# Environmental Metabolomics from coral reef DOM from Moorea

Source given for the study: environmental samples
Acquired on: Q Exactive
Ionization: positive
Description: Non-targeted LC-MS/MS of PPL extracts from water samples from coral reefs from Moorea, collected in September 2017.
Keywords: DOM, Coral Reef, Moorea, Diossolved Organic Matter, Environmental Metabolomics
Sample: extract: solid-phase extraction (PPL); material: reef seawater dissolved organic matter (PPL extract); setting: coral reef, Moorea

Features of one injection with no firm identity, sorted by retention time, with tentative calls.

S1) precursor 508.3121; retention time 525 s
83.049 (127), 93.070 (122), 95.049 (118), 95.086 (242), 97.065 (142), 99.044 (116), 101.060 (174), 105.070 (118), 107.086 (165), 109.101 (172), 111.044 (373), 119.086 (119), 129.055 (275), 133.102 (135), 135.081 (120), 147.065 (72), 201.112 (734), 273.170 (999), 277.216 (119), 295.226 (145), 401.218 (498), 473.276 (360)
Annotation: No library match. No formula scored well. Small ions: 135.081 C9H11O+, 133.102 C10H13+, 129.055 C6H9O3+, 119.086 C9H11+, 111.044 C6H7O2+, 109.101 C8H13+, 107.086 C8H11+, 105.070 C8H9+, 101.060 C5H9O2+, 99.044 C5H7O2+, 97.065 C6H9O+, 95.086 C7H11+, 95.049 C6H7O+, 93.070 C7H9+, 83.049 C5H7O+.

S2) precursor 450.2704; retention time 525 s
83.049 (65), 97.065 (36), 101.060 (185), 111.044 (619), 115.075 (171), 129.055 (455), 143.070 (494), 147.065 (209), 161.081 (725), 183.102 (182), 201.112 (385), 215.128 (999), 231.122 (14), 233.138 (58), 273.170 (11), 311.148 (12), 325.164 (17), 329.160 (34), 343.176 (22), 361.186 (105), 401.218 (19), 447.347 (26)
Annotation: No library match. No formula scored well. Small ions: 161.081 C7H13O4+, 147.065 C6H11O4+, 143.070 C7H11O3+, 129.055 C6H9O3+, 115.075 C6H11O2+, 111.044 C6H7O2+, 101.060 C5H9O2+, 83.049 C5H7O+.

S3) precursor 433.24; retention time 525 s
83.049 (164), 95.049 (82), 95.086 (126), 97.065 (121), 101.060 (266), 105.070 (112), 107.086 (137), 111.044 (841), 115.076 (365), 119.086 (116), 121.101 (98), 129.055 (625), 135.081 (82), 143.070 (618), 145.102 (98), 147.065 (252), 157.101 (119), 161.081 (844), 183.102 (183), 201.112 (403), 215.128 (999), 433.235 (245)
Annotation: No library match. No formula scored well. Small ions: 161.081 C7H13O4+, 157.101 C12H13+, 147.065 C6H11O4+, 145.102 C11H13+, 143.070 C7H11O3+, 135.081 C9H11O+, 129.055 C6H9O3+, 121.101 C9H13+, 119.086 C9H11+, 115.076 C6H11O2+, 111.044 C6H7O2+, 107.086 C8H11+, 105.070 C8H9+, 101.060 C5H9O2+, 97.065 C6H9O+, 95.086 C7H11+, 95.049 C6H7O+, 83.049 C5H7O+.

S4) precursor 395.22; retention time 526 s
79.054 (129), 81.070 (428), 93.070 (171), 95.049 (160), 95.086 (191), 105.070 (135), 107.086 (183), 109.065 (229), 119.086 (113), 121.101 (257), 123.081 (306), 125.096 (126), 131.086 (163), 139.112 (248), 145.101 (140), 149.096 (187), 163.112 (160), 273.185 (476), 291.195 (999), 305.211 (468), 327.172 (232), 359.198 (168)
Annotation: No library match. No formula scored well. Small ions: 163.112 C11H15O+, 149.096 C10H13O+, 145.101 C11H13+, 139.112 C9H15O+, 131.086 C10H11+, 125.096 C8H13O+, 123.081 C8H11O+, 121.101 C9H13+, 119.086 C9H11+, 109.065 C7H9O+, 107.086 C8H11+, 105.070 C8H9+, 95.086 C7H11+, 95.049 C6H7O+, 93.070 C7H9+, 81.070 C6H9+, 79.054 C6H7+.

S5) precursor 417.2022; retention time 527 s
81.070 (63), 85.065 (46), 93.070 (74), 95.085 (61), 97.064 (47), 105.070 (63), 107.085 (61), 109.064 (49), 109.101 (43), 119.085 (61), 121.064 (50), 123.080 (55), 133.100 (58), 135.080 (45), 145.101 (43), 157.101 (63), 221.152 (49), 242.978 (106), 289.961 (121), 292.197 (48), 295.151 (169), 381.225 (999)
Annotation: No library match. No formula scored well. Small ions: 107.085 C8H11+, 105.070 C8H9+, 93.070 C7H9+, 81.070 C6H9+.

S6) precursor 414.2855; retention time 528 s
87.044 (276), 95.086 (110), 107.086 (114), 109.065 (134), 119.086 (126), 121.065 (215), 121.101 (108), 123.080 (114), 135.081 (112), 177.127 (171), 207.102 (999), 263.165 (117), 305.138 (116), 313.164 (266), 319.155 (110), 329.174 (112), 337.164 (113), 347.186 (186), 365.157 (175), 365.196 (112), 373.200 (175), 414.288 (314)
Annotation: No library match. No formula scored well. Small ions: 135.081 C9H11O+, 123.080 C8H11O+, 121.101 C9H13+, 121.065 C8H9O+, 119.086 C9H11+, 109.065 C7H9O+, 107.086 C8H11+, 95.086 C7H11+, 87.044 C4H7O2+.

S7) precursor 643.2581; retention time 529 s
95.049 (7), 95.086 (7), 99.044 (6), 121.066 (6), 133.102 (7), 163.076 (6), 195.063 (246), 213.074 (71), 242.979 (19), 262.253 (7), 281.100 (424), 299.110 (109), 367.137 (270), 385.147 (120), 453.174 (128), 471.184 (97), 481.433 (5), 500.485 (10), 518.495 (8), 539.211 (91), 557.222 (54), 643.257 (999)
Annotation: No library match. No formula scored well.

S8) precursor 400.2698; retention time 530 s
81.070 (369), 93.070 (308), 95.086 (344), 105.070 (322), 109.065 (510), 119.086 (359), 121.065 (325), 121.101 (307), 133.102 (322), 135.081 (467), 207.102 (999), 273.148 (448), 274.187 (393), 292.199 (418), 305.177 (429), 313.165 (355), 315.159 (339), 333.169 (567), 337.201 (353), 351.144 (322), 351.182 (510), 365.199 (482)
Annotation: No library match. No formula scored well. Small ions: 135.081 C9H11O+, 133.102 C10H13+, 121.101 C9H13+, 121.065 C8H9O+, 119.086 C9H11+, 109.065 C7H9O+, 105.070 C8H9+, 95.086 C7H11+, 93.070 C7H9+, 81.070 C6H9+.

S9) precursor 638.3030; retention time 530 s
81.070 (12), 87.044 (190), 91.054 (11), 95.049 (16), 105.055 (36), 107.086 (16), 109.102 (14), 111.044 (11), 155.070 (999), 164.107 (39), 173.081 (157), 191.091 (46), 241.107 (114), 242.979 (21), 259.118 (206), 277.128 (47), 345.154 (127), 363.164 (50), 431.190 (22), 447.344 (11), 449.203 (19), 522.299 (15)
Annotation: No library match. No formula scored well. Small ions: 173.081 C8H13O4+, 155.070 C8H11O3+, 87.044 C4H7O2+.

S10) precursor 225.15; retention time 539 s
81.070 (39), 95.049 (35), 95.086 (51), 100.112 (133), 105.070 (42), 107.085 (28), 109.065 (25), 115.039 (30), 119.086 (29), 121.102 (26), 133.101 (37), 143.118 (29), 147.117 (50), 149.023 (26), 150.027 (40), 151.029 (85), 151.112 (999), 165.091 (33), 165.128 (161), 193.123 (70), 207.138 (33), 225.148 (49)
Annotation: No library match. No formula scored well. Small ions: 165.128 C11H17O+, 151.112 C10H15O+, 95.086 C7H11+.

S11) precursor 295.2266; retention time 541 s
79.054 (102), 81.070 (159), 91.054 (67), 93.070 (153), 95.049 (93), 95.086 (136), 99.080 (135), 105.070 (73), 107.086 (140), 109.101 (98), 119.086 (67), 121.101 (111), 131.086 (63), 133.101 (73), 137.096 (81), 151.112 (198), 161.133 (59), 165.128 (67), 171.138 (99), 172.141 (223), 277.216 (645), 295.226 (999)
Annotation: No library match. No formula scored well. Small ions: 171.138 C10H19O2+, 165.128 C11H17O+, 161.133 C12H17+, 151.112 C10H15O+, 137.096 C9H13O+, 133.101 C10H13+, 121.101 C9H13+, 119.086 C9H11+, 109.101 C8H13+, 107.086 C8H11+, 105.070 C8H9+, 99.080 C6H11O+, 95.086 C7H11+, 95.049 C6H7O+, 93.070 C7H9+, 91.054 C7H7+, 81.070 C6H9+, 79.054 C6H7+.

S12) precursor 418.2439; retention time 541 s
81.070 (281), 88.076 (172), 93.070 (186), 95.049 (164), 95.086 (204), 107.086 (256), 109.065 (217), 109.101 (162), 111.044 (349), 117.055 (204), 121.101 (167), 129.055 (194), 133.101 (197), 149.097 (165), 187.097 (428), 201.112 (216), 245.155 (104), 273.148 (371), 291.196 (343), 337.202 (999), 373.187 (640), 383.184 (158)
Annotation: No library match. No formula scored well. Small ions: 149.097 C10H13O+, 133.101 C10H13+, 129.055 C6H9O3+, 121.101 C9H13+, 117.055 C5H9O3+, 111.044 C6H7O2+, 109.101 C8H13+, 109.065 C7H9O+, 107.086 C8H11+, 95.086 C7H11+, 95.049 C6H7O+, 93.070 C7H9+, 88.076 C4H10NO+, 81.070 C6H9+.

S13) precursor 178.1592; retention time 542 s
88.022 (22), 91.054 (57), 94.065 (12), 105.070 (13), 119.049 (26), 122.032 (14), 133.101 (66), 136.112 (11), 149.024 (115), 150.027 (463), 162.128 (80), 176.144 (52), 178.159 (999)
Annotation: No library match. No formula scored well. Small ions: 162.128 C11H16N+, 133.101 C10H13+, 91.054 C7H7+.

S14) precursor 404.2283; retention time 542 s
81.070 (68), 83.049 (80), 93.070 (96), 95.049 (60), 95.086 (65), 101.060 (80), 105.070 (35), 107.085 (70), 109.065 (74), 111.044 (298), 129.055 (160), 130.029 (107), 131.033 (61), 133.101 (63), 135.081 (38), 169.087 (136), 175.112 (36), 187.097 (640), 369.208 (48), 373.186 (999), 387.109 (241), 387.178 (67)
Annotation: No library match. No formula scored well. Small ions: 169.087 C9H13O3+, 133.101 C10H13+, 129.055 C6H9O3+, 111.044 C6H7O2+, 109.065 C7H9O+, 107.085 C8H11+, 101.060 C5H9O2+, 95.086 C7H11+, 95.049 C6H7O+, 93.070 C7H9+, 83.049 C5H7O+, 81.070 C6H9+.

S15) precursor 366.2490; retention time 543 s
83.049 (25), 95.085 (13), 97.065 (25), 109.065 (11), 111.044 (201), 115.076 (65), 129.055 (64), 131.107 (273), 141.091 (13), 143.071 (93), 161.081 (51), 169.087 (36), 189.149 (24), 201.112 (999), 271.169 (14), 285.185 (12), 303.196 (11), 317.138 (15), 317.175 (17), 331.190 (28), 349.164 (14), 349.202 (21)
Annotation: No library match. No formula scored well. Small ions: 161.081 C7H13O4+, 143.071 C7H11O3+, 131.107 C7H15O2+, 129.055 C6H9O3+, 115.076 C6H11O2+, 111.044 C6H7O2+.

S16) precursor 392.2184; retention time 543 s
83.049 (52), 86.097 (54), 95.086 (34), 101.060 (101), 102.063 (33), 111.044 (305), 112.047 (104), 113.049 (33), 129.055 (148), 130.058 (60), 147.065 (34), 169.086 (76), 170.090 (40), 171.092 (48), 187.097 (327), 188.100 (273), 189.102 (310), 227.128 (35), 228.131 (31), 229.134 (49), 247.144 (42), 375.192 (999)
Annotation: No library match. No formula scored well. Small ions: 169.086 C9H13O3+, 129.055 C6H9O3+, 111.044 C6H7O2+, 101.060 C5H9O2+, 86.097 C5H12N+, 83.049 C5H7O+.

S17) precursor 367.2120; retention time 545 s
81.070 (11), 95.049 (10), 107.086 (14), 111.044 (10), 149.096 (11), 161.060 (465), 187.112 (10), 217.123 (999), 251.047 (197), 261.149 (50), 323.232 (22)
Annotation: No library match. No formula scored well.

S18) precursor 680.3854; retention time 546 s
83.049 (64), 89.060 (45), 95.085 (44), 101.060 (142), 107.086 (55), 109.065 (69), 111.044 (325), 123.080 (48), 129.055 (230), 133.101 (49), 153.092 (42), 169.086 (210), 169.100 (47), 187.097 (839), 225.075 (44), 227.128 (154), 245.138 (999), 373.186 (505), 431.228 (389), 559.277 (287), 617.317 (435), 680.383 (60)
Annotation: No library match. No formula scored well. Small ions: 129.055 C6H9O3+, 111.044 C6H7O2+, 109.065 C7H9O+, 107.086 C8H11+, 101.060 C5H9O2+, 83.049 C5H7O+.

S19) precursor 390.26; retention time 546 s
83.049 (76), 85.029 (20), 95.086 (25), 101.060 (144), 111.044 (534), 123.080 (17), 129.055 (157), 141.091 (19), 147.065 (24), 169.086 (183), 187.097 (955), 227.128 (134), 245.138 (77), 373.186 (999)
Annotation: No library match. No formula scored well. Small ions: 129.055 C6H9O3+, 111.044 C6H7O2+, 101.060 C5H9O2+, 83.049 C5H7O+.

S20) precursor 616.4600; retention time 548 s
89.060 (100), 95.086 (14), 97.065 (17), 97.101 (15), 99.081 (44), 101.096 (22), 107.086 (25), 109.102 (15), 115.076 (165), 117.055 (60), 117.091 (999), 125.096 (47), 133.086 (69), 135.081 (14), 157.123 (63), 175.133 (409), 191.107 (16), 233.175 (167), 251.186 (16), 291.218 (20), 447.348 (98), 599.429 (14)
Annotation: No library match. No formula scored well. Small ions: 157.123 C9H17O2+, 133.086 C6H13O3+, 117.091 C6H13O2+, 117.055 C5H9O3+, 115.076 C6H11O2+, 89.060 C4H9O2+.

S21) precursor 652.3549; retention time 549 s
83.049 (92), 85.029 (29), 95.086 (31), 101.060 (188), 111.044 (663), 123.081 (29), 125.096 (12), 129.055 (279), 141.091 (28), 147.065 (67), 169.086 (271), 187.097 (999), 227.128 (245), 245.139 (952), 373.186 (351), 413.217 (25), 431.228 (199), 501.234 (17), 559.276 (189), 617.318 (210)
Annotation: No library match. No formula scored well. Small ions: 147.065 C6H11O4+, 129.055 C6H9O3+, 111.044 C6H7O2+, 101.060 C5H9O2+, 83.049 C5H7O+.

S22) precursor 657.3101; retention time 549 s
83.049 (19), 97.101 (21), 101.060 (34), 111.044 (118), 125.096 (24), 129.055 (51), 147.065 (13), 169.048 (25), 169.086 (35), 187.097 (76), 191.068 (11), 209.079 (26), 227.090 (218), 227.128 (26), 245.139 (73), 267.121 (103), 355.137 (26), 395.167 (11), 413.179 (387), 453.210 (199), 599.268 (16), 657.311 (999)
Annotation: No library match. No formula scored well. Small ions: 129.055 C6H9O3+, 125.096 C8H13O+, 111.044 C6H7O2+, 101.060 C5H9O2+, 97.101 C7H13+.
